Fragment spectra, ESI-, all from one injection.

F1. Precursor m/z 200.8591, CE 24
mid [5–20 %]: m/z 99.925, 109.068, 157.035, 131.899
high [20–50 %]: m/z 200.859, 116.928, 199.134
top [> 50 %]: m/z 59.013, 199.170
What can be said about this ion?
No formula scored well. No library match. The spectrum may be mixed. Eluted at 4.9 min.

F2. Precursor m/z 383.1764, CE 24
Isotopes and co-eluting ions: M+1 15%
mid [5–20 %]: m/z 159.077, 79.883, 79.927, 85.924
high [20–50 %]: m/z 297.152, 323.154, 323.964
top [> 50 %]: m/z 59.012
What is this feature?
Losses from the precursor: C2H4O2 to 323.154. No formula scored well. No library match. Eluted at 5.1 min.

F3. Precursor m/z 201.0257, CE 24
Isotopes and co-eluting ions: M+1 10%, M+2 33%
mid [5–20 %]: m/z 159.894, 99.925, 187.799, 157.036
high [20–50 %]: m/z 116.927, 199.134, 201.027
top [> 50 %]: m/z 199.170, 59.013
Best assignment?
Losses from the precursor: CO2 to 157.036. No formula scored well. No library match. Eluted at 5.6 min.

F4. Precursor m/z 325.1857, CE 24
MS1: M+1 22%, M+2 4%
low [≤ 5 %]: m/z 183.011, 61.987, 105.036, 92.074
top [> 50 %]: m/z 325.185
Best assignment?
Tentative composition C18H29O3S-. The call may need more than this one scan. (p = 0.59). Eluted at 5.9 min.
Peaks: 325.185 C18H29O3S- (precursor); 183.011 C8H7O3S- (loss of C10H22); 105.036 C7H5O-

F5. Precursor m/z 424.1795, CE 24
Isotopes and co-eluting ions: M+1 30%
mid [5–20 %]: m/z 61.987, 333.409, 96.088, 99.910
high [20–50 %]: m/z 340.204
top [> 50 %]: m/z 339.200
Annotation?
No formula scored well. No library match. Eluted at 6.6 min.

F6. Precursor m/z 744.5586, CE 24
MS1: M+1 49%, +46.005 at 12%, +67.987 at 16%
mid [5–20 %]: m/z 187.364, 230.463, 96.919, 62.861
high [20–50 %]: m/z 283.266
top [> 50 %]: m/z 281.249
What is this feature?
Probably PE 36:1, C41H80NO8P, as [M-H]-. (p = 0.72). Eluted at 6.8 min.
Peaks: 283.266 C18H35O2-; 281.249 C18H33O2-

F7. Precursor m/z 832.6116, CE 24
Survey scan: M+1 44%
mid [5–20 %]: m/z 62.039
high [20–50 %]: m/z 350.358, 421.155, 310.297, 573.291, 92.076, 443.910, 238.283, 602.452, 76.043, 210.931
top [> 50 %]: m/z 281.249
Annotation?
Probably PC 36:1, C44H86NO8P, as [M+HCOO]-. A better scan would help confirm this. (p = 0.76). Eluted at 7.3 min.
Peaks: 602.452 C33H65NO6P-; 281.249 C18H33O2-

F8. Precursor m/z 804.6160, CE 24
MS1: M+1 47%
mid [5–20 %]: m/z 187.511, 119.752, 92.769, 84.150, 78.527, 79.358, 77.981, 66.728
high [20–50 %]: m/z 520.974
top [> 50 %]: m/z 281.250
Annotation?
Tentatively the lipid PC O-34:1 (C42H84NO7P, [M+CH3COO]-). Some main peaks are unassigned, so the spectrum may be mixed. Eluted at 7.5 min.

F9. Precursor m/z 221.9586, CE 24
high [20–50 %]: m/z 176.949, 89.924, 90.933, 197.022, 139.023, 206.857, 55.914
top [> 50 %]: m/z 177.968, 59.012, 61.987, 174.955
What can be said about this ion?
Reads as inorganic or metal-containing ion. (p = 0.80). Eluted at 7.5 min.

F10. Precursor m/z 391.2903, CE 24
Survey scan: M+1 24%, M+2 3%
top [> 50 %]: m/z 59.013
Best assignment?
Ranked ion formulas (unconfirmed): C21H43O4S- (76% of fragment height). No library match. Eluted at 7.6 min.

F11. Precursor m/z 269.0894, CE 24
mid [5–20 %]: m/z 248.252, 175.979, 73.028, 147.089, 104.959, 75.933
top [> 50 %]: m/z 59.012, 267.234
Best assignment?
No formula scored well. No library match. The spectrum may be mixed. Eluted at 8.6 min.

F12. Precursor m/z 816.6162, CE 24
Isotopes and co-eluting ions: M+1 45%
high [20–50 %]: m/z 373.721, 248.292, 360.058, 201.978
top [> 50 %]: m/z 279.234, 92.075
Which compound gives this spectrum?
C45H87NO9P-; most likely C44H86NO7P as [M+HCOO]-. No structure assigned. Likely class: Glycerophospholipids. A better scan would help confirm this. (p = 0.90). Eluted at 8.9 min.
Peaks: 279.234 C18H31O2-; 201.978 C2H5NO8P-

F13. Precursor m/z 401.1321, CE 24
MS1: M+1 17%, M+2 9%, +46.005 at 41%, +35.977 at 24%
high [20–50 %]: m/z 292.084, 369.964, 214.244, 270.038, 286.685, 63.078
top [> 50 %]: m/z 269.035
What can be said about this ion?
Ranked ion formulas (unconfirmed): C15H21N4O9- (50% of fragment height). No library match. Eluted at 9.3 min.

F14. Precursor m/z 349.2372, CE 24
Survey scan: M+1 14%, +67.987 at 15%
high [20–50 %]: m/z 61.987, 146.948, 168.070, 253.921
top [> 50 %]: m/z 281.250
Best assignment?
Tentative composition C19H34NaO4-. Another ion of the same compound would help confirm this. Some main peaks are unassigned, so the spectrum may be mixed. Eluted at 9.3 min.

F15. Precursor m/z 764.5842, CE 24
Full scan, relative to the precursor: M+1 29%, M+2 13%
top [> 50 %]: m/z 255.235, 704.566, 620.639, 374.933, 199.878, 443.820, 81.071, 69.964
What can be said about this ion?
Tentatively the lipid PC O-32:0 (C40H82NO7P, [M+HCOO]-). Some main peaks are unassigned, so the spectrum may be mixed. Eluted at 9.6 min.

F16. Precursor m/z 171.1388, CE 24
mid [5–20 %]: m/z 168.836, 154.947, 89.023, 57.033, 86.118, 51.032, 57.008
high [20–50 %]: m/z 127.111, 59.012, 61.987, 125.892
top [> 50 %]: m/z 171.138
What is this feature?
No formula scored well. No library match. The spectrum may be mixed. Eluted at 9.6 min.

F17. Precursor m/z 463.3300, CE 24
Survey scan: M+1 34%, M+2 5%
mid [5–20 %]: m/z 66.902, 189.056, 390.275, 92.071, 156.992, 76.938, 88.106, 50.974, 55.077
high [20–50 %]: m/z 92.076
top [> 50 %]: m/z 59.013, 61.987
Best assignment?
No formula scored well. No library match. Eluted at 9.6 min.

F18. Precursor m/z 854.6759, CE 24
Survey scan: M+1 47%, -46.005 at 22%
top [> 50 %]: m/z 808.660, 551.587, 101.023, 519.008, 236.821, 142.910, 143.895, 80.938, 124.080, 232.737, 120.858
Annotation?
Tentative composition C49H92NO10-. Some main peaks are unassigned, so the spectrum may be mixed. Eluted at 9.7 min.

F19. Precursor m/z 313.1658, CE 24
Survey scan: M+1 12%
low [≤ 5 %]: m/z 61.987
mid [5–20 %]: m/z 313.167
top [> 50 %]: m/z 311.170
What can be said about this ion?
Tentative composition C17H27O3S-. What was isolated is the M+2 isotope of that ion. (p = 0.63). Eluted at 9.7 min.

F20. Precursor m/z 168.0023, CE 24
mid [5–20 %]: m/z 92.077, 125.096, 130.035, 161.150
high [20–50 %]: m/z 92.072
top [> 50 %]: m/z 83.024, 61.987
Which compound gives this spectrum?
No formula scored well. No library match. Eluted at 9.9 min.

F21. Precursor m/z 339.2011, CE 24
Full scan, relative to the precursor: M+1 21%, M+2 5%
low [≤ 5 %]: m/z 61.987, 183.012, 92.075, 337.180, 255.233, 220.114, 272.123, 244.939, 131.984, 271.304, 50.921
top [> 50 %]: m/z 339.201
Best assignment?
Tentative composition C19H31O3S-. Eluted at 9.9 min.

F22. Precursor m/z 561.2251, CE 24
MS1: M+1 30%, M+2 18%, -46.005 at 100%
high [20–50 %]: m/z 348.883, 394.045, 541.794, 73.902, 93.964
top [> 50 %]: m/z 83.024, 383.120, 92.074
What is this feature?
Ranked ion formulas (unconfirmed): C32H32ClF2N4O- (70% of fragment height); C29H33ClF3N4O2- (70% of fragment height). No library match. Eluted at 10.0 min.

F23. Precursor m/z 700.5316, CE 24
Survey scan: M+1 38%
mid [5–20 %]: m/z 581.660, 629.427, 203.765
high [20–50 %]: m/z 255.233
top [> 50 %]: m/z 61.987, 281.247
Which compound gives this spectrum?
Ranked ion formulas (unconfirmed): C39H75NO7P- (66% of fragment height); C46H70NO4- (66% of fragment height). If C39H75NO7P-: fragments: 281.247 C18H33O2-, 255.233 C16H31O2-. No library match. Eluted at 10.0 min.

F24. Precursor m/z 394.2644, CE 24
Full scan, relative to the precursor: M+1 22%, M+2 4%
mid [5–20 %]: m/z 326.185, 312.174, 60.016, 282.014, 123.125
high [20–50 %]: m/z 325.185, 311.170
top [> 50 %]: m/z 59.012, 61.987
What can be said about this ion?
Ranked ion formulas (unconfirmed): C19H40NO5S- (40% of fragment height). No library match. Eluted at 10.1 min.

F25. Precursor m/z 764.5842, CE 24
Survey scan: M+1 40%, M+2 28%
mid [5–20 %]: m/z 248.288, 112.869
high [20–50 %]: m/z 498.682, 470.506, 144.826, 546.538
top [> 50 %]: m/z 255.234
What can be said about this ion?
Tentatively the lipid PC O-32:0 (C40H82NO7P, [M+HCOO]-). (p = 0.55). Eluted at 10.1 min.
Peaks: 255.234 C16H31O2-

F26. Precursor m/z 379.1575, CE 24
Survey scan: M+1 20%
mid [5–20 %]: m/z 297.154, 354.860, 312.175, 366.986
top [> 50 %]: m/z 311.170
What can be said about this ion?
Tentative composition C18H28NaO5S-. Another ion of the same compound would help confirm this. (p = 0.59). Eluted at 10.1 min.

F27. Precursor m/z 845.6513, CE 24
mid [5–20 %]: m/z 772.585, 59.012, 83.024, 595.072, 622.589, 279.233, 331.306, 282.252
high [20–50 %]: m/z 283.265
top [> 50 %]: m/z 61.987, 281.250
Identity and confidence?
No formula scored well. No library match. Eluted at 10.2 min.

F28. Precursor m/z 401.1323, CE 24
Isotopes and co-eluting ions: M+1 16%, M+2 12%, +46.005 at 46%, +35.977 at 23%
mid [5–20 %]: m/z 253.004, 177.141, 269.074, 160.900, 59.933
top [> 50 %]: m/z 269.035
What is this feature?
Ranked ion formulas (unconfirmed): C15H21N4O9- (75% of fragment height). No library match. Eluted at 10.4 min.

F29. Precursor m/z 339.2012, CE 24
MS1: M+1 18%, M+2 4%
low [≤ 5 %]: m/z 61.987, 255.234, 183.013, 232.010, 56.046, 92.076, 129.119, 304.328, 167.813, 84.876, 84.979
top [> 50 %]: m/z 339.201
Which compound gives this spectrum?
Tentative composition C19H31O3S-. A better scan would help confirm this. Eluted at 10.5 min.

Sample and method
Organism: Homo sapiens
Mass spectrometer: Thermo Q Exactive Orbitrap
Sample: genotype: IFITM3 overexpression; strain: K562; material: cultured cells; chromatography: Reversed phase; ACQUITY UPLC HSS T3 (150 x 2.1mm,1.8um); group: K562 Oe-IFITM3
Data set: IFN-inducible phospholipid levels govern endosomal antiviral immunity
